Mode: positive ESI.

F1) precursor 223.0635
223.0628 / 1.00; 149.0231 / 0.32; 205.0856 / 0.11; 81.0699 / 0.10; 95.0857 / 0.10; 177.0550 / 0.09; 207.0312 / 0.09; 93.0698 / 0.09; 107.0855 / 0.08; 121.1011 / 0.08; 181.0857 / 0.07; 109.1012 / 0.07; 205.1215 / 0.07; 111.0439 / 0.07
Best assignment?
Fragments with one fitting formula: 107.0855 C8H11+, 95.0857 C7H11+, 93.0698 C7H9+, 81.0699 C6H9+. It comes off at 0.1 min.

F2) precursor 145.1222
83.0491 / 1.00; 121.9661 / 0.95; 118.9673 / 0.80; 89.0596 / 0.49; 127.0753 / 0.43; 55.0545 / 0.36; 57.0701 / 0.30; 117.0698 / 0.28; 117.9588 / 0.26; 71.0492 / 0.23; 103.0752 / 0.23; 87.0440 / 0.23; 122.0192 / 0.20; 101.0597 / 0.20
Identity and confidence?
Composition C8H17O2+; not identified further. It comes off at 0.1 min.

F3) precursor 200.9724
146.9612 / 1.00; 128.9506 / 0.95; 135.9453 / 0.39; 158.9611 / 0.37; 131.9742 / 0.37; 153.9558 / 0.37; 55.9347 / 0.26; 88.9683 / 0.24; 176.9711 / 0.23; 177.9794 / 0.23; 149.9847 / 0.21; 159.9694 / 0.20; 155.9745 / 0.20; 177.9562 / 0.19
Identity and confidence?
Probably not a sample metabolite as such: iron adduct ion, FeC5H7NO4+. Confidence 0.97. It comes off at 0.2 min.

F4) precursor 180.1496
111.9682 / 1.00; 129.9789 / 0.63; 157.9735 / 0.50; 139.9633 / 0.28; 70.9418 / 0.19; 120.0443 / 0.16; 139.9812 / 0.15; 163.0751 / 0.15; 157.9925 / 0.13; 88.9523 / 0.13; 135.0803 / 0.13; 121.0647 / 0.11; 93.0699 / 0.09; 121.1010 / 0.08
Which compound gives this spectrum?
Fragments with one fitting formula: 121.1010 C9H13+, 93.0699 C7H9+. It comes off at 0.2 min.

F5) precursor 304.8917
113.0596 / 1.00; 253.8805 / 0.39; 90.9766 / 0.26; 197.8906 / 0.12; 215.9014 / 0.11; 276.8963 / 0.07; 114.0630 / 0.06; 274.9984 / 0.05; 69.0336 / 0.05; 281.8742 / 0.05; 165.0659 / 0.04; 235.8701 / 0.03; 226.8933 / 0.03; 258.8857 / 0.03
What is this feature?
Reads as inorganic or metal-containing ion. Confidence 0.80. It comes off at 0.3 min.

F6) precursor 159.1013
95.0854 / 1.00 <C7H11+>; 97.0647 / 0.37 <C6H9O+>; 141.0908 / 0.23 <C8H13O2+>; 113.0595 / 0.18 <C6H9O2+>; 55.9347 / 0.12; 128.9506 / 0.12; 146.9610 / 0.12; 90.9765 / 0.12; 69.0699 / 0.11 <C5H9+>; 99.0438 / 0.11 <C5H7O2+>; 71.0491 / 0.11 <C4H7O+>; 81.0697 / 0.09 <C6H9+>; 72.0444 / 0.08; 123.0803 / 0.08 <C8H11O+>
Annotation?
Likely formula C8H14O3 ([M+H]+, ion C8H15O3+). This scan alone may not settle the call. Confidence 0.90. It comes off at 0.6 min.

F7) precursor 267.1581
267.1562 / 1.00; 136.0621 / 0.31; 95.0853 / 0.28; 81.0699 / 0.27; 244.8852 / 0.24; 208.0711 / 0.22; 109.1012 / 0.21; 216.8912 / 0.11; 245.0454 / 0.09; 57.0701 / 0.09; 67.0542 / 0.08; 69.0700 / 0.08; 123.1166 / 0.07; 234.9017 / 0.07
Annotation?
Fragments with one fitting formula: 123.1166 C9H15+, 109.1012 C8H13+, 95.0853 C7H11+, 81.0699 C6H9+, 69.0700 C5H9+, 67.0542 C5H7+, 57.0701 C4H9+. It comes off at 0.9 min.

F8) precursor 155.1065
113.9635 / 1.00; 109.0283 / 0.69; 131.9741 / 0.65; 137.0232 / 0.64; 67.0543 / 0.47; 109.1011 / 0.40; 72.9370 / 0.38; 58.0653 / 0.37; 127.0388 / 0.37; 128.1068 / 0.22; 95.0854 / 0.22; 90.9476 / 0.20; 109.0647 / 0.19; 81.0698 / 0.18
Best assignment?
Ion formula probably C9H15O2+. Much of the strong signal is not assigned to this ion. It comes off at 1.8 min.

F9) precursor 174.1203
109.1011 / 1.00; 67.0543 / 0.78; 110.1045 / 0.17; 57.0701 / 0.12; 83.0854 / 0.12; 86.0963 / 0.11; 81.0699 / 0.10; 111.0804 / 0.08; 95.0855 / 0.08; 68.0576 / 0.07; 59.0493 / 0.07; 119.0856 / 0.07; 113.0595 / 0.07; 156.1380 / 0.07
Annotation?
No confident match or formula. It comes off at 2.3 min.

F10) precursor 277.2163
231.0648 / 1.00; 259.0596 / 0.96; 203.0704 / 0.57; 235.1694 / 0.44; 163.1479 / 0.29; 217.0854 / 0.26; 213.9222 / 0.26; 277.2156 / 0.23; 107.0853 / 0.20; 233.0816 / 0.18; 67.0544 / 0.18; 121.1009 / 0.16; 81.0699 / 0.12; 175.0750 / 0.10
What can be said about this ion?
Ion formula probably C18H29O2+. Much of the strong signal is not assigned to this ion. It comes off at 3.7 min.

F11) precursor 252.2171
212.1284 / 1.00; 59.0494 / 0.53 <C3H7O+>; 80.9477 / 0.29; 73.0646 / 0.27 <C4H9O+>; 126.0911 / 0.26; 95.0853 / 0.25 <C7H11+>; 107.0855 / 0.24 <C8H11+>; 81.0698 / 0.24 <C6H9+>; 70.0650 / 0.24; 235.1332 / 0.20; 57.0701 / 0.20 <C4H9+>; 93.0699 / 0.11 <C7H9+>; 69.0699 / 0.11 <C5H9+>; 211.1447 / 0.11
Which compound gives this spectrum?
Ion formula probably C12H30NO4+. This scan alone may not settle the call. Confidence 0.69. It comes off at 4.7 min.

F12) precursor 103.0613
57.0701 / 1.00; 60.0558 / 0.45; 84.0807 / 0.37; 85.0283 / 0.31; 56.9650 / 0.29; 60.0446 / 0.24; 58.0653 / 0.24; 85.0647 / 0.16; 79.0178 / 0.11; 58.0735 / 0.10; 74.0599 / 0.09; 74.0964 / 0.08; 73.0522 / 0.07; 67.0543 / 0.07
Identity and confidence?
Composition C2H7N4O+; not identified further. It comes off at 5.0 min.

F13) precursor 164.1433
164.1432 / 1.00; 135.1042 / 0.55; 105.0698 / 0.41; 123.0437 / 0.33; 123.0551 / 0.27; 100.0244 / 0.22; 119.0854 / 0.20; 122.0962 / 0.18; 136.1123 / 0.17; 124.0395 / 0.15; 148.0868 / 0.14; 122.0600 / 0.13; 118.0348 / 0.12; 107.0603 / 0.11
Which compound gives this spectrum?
Likely formula C11H17N ([M+H]+, ion C11H18N+). It comes off at 5.7 min.

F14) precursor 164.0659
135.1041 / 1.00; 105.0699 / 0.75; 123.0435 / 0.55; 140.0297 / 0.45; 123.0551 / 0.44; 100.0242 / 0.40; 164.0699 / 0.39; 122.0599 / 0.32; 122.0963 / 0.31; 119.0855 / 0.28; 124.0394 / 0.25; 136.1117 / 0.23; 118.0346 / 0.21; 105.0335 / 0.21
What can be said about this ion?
Fragments with one fitting formula: 119.0855 C9H11+, 105.0699 C8H9+. It comes off at 5.7 min.

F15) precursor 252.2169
212.1280 / 1.00; 73.0647 / 0.43 <C4H9O+>; 59.0494 / 0.25 <C3H7O+>; 95.0856 / 0.24 <C7H11+>; 126.0915 / 0.22; 80.9479 / 0.20; 70.0652 / 0.18; 81.0699 / 0.18 <C6H9+>; 86.0963 / 0.16; 57.0702 / 0.10 <C4H9+>; 135.1167 / 0.09 <C10H15+>; 109.1014 / 0.09 <C8H13+>; 234.0836 / 0.09; 121.1013 / 0.09 <C9H13+>
Which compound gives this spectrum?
Ion formula probably C12H30NO4+. Confidence 0.78. It comes off at 5.8 min.

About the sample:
Instrument: Q Exactive
Sample: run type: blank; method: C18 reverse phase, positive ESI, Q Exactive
Dataset: Chemical and Genetic Fungal Diversity
MassIVE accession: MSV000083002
